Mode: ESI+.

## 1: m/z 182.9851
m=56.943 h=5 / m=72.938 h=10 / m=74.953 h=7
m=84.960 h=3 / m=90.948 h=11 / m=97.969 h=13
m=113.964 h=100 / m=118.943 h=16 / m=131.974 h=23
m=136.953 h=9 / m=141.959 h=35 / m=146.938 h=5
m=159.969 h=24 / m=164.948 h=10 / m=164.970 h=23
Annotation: Likely inorganic or metal-containing ion. Eluted at 121 s.

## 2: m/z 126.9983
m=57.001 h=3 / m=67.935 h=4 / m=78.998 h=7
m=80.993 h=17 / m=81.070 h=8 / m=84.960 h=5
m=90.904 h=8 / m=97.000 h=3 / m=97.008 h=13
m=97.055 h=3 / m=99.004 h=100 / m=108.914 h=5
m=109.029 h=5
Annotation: Neutral losses: CO to 99.004, CH2O2 to 80.993. Eluted at 117 s.

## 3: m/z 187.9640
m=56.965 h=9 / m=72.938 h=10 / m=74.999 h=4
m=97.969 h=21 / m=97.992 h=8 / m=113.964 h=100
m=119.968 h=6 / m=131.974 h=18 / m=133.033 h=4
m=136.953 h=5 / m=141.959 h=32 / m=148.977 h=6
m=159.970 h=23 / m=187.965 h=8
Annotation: Likely inorganic or metal-containing ion. Eluted at 116 s.

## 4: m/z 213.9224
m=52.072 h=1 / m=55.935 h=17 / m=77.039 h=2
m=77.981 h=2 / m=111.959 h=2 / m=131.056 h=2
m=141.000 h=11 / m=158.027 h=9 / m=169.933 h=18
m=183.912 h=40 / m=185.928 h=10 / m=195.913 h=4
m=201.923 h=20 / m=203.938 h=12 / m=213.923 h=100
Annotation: Likely inorganic or metal-containing ion. Eluted at 119 s.

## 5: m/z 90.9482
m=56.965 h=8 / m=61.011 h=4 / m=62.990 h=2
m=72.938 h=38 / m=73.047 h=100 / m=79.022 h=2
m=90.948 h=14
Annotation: Likely siloxane background ion. This scan alone may not settle the call. Eluted at 119 s.

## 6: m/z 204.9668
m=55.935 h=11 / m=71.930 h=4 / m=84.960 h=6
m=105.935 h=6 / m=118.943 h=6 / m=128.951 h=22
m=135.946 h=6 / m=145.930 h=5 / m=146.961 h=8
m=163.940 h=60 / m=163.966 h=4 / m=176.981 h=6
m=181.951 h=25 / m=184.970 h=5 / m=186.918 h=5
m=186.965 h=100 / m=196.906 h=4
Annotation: Likely inorganic or metal-containing ion. Eluted at 117 s.

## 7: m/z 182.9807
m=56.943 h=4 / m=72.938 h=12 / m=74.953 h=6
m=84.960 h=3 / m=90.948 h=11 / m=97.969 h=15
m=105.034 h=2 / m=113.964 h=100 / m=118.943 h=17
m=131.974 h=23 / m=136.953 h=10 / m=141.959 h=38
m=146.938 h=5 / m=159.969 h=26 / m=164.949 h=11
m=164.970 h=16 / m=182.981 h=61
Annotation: Likely inorganic or metal-containing ion. Eluted at 120 s.

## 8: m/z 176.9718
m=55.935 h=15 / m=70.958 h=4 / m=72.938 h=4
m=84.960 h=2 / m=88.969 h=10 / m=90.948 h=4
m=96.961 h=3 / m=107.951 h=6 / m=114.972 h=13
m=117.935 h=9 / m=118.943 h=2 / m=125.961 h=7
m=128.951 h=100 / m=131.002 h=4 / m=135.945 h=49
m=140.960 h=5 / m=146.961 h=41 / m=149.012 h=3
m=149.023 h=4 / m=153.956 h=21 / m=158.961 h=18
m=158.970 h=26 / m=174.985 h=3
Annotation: Likely inorganic or metal-containing ion. Eluted at 115 s.

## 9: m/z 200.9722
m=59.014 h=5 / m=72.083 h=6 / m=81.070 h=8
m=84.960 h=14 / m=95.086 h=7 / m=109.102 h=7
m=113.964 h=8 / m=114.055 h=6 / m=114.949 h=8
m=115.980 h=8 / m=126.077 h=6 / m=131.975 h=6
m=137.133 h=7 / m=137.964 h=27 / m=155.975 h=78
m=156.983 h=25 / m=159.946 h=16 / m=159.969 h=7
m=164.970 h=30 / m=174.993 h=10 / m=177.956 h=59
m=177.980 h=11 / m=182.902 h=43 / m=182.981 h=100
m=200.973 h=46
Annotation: Likely inorganic or metal-containing ion. Eluted at 121 s.

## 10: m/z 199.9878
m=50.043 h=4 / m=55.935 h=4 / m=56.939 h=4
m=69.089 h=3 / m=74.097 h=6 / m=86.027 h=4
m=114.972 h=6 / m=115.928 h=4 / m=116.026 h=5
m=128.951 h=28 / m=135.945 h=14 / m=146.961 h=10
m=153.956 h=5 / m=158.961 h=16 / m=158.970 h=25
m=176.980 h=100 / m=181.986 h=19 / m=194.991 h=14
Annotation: Likely inorganic or metal-containing ion. Eluted at 116 s.

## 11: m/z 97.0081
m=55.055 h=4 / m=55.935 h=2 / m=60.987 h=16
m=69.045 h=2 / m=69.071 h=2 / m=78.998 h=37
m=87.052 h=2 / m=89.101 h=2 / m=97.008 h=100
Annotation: Neutral losses: H2O to 78.998, 2 H2O to 60.987. Eluted at 116 s.

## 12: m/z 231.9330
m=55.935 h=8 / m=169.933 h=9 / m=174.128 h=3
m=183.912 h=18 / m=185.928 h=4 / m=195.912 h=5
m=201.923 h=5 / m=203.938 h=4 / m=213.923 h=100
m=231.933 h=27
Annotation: Likely inorganic or metal-containing ion. Eluted at 117 s.

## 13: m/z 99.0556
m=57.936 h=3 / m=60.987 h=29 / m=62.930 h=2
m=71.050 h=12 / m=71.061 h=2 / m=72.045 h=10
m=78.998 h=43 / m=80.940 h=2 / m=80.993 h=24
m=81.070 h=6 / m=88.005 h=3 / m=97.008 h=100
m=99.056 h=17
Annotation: Tentative composition C4H7N2O+. Another ion of the same compound would help confirm this. Some main peaks are unassigned, so the spectrum may be mixed. Eluted at 120 s.

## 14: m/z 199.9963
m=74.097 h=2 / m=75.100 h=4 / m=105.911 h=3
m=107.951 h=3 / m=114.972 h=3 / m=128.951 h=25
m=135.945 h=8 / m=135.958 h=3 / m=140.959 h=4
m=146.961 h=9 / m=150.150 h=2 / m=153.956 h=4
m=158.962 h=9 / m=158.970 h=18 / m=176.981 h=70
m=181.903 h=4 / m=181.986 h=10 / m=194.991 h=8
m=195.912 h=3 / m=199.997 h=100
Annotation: Likely inorganic or metal-containing ion. Eluted at 119 s.

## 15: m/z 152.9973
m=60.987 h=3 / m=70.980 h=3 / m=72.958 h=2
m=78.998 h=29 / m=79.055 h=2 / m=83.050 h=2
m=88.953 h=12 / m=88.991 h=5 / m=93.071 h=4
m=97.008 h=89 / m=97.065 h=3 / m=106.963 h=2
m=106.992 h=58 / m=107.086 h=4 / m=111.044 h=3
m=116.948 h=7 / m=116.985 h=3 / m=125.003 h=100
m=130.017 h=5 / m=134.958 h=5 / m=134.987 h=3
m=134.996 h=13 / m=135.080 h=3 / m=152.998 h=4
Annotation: Likely metal adduct ion. Eluted at 120 s.

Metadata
Acquired on: Q Exactive
Method: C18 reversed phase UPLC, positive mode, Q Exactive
Run type: blank
Title: Massive Cotton pos gutcontent faeces
